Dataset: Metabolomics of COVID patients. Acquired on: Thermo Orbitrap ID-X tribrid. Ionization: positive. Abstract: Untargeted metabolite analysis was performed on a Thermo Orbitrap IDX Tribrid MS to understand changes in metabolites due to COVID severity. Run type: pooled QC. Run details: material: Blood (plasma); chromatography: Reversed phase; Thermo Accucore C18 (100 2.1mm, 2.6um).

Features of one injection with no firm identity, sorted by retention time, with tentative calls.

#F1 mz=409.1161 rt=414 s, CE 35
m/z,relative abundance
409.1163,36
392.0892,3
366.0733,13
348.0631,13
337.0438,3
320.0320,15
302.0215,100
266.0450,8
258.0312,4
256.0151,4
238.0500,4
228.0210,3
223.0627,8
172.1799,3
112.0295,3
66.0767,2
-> Likely formula C19H21ClN2O6 ([M+H]+, ion C19H22ClN2O6+). Some main peaks are unassigned, so the spectrum may be mixed.

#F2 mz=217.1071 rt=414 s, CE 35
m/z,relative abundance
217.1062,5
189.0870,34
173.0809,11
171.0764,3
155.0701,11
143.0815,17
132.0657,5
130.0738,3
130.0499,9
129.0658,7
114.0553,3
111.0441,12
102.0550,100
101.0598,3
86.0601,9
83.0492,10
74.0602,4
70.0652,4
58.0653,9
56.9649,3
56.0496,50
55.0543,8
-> Best ion formula, uncertain: C10H17O5+. This spectrum alone may not be enough to confirm it. Some main peaks are unassigned, so the spectrum may be mixed. The spectrum may be mixed.

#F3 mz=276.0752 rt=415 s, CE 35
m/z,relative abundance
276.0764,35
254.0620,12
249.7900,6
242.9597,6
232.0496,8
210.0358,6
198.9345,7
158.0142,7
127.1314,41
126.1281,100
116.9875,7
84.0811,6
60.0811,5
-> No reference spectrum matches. Formula: undetermined. Low-mass fragments fit 84.0811 C5H10N+, 60.0811 C3H10N+.
